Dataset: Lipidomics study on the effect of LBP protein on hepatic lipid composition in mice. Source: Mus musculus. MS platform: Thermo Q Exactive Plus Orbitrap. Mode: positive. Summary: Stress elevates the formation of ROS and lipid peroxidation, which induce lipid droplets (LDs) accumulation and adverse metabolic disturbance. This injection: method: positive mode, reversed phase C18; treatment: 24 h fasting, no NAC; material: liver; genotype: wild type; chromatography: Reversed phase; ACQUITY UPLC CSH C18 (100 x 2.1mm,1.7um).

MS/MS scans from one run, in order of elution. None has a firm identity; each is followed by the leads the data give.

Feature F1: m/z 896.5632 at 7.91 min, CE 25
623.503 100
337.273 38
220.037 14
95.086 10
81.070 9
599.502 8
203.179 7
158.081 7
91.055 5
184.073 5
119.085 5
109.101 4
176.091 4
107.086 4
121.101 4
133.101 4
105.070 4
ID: Fragments with one fitting formula: 119.085 C9H11+, 95.086 C7H11+, 91.055 C7H7+, 81.070 C6H9+.

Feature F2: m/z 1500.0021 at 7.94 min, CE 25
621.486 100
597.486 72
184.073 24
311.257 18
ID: Composition C84H145N2O16P2+; not identified further. Another ion of the same compound would help confirm this. Much of the strong signal is not assigned to this ion.

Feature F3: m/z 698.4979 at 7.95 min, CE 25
119.085 100 C9H11+
681.470 4
ID: Likely formula C42H64O7 ([M+NH4]+, ion C42H68NO7+).
Possible structures for C42H64O7 [M+NH4]+ (probability): CCCCCCCCCCCCCCCCCC(=O)OCC(O)C1OC(c2ccc(C)c(C)c2)OC2COC(c3ccc(C)c(C)c3)OC21: 0.33; other: 0.67

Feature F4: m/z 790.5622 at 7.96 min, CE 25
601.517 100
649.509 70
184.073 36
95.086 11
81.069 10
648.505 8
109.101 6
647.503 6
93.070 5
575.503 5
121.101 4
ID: Fragments with one fitting formula: 109.101 C8H13+, 95.086 C7H11+.

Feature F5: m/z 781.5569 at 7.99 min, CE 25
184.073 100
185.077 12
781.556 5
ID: Probably PC 36:5, C44H78NO8P, as [M+H]+. The selected precursor is its M+1 isotope peak.

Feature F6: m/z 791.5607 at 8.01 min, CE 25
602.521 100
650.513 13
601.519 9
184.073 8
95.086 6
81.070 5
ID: Fragments with one fitting formula: 95.086 C7H11+, 81.070 C6H9+.

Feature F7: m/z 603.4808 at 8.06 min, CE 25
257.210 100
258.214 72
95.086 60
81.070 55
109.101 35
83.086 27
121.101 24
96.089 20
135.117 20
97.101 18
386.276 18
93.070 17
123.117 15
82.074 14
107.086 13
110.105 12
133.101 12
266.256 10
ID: Best ion formula, uncertain: C37H64NO5+.

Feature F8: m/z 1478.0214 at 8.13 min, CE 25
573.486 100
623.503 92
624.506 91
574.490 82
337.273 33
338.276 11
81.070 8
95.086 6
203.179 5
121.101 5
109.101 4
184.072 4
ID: Fragments with one fitting formula: 95.086 C7H11+, 81.070 C6H9+.

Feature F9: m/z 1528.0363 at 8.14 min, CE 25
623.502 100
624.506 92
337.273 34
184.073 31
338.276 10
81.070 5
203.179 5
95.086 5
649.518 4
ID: Composition C86H149N2O16P2+; not identified further. Another ion of the same compound would help confirm this. Much of the strong signal is not assigned to this ion.

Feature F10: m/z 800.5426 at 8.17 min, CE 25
184.073 100 C5H15NO4P+
625.518 27
628.538 24
341.304 18
451.341 9 C27H47O5+
95.086 8 C7H11+
439.342 7 C26H47O5+
81.070 7 C6H9+
659.520 7 C41H72O4P+
109.101 5 C8H13+
756.557 5 C42H79NO8P+ (CO2 lost)
395.315 4 C24H43O4+
86.097 4 C5H12N+
ID: Best ion formula, uncertain: C43H79NO10P+. Class: Glycerophospholipids.

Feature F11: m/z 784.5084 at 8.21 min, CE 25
184.073 100 C5H15NO4P+
185.076 24
186.077 9
86.097 5 C5H12N+
ID: A weak lead: PC 34:5;O2, C42H74NO10P, [M+H]+. The spectrum may be mixed.

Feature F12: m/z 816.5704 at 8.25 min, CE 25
184.073 100 C5H15NO4P+
627.533 71 C41H71O4+
675.520 6 C41H71O7+
301.240 6
95.086 5 C7H11+
86.097 5
ID: Best ion formula, uncertain: C44H83NO10P+.

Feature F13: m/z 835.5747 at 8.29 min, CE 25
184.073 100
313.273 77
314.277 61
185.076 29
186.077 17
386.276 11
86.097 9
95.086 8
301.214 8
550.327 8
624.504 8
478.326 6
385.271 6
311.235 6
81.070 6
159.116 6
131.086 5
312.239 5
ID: Fragments with one fitting formula: 131.086 C10H11+, 95.086 C7H11+, 86.097 C5H12N+, 81.070 C6H9+.

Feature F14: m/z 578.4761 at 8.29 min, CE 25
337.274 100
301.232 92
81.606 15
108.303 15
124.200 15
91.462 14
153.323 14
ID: Best ion formula, uncertain: C35H64NO5+. This scan alone may not settle the call. Much of the strong signal is not assigned to this ion.

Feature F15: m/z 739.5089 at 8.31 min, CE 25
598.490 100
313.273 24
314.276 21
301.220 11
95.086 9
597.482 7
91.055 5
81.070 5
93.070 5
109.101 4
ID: Composition C41H73NO8P+; not identified further. Class: Glycerophospholipids. The selected precursor is its M+1 isotope peak.

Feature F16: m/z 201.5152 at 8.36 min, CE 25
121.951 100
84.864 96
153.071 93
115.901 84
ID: Likely inorganic or metal-containing ion. The spectrum may be mixed.

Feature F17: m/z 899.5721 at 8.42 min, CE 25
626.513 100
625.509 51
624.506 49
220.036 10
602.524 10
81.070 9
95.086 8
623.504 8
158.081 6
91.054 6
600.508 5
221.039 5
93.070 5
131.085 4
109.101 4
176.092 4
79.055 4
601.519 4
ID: Fragments with one fitting formula: 95.086 C7H11+, 91.054 C7H7+, 81.070 C6H9+.

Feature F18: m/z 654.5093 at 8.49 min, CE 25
309.242 100 C19H33O3+
81.070 28 C6H9+
387.288 23
95.086 22 C7H11+
619.468 17
385.273 17
93.070 15 C7H9+
119.086 15 C9H11+
133.101 14 C10H13+
121.101 14 C9H13+
109.101 12 C8H13+
91.055 12 C7H7+
131.085 11 C10H11+
317.208 11
161.132 10 C12H17+
107.086 10 C8H11+
307.226 10 C19H31O3+
79.055 10 C6H7+
ID: Likely formula C41H64O5 ([M+NH4]+, ion C41H68NO5+). Class: Glycerolipids. This scan alone may not settle the call.

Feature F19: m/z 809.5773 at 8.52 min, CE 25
184.073 100 C5H15NO4P+
185.076 29
186.077 19 C8H12NO4+
809.580 7 C45H82N2O8P+ (precursor)
86.097 5 C5H12N+
ID: Likely formula C45H78NO8P ([M+NH4]+, ion C45H82N2O8P+). Class: Glycerophospholipids. Another ion of the same compound would help confirm this.

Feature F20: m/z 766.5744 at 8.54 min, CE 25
184.073 100 C5H15NO4P+
625.509 82
624.507 8
623.503 8
766.575 6 C44H81NO7P+ (precursor)
95.086 5 C7H11+
81.070 4 C6H9+
ID: Composition C44H81NO7P+; not identified further. Class: Glycerophospholipids. This scan alone may not settle the call. The spectrum may be mixed.

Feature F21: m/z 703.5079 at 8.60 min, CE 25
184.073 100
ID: Composition C38H73NO8P+; not identified further. Class: Glycerophospholipids. The selected precursor is its M+1 isotope peak.

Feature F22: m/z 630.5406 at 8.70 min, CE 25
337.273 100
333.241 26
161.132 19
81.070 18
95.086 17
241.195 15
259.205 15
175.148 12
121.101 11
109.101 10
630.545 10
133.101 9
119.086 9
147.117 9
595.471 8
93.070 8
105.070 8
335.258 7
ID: Ranked ion formulas (unconfirmed): C35H72N3O6+ 0.09. Fragments with one fitting formula: 161.132 C12H17+, 147.117 C11H15+, 133.101 C10H13+, 121.101 C9H13+, 119.086 C9H11+, 109.101 C8H13+, 105.070 C8H9+, 95.086 C7H11+, 93.070 C7H9+, 81.070 C6H9+. The spectrum may be mixed.

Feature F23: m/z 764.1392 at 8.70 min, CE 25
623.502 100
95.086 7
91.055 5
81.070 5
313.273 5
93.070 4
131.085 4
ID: Fragments with one fitting formula: 95.086 C7H11+, 91.055 C7H7+.

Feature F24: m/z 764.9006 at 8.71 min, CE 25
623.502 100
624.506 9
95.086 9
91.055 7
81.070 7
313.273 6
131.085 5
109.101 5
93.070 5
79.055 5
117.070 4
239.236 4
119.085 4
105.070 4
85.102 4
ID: Fragments with one fitting formula: 131.085 C10H11+, 109.101 C8H13+, 95.086 C7H11+, 93.070 C7H9+, 91.055 C7H7+, 81.070 C6H9+. The spectrum may be mixed.

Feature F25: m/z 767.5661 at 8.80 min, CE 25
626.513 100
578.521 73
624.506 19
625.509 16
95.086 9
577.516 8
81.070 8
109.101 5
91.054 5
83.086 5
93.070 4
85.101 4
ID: Fragments with one fitting formula: 109.101 C8H13+, 95.086 C7H11+, 81.070 C6H9+. The spectrum may be mixed.
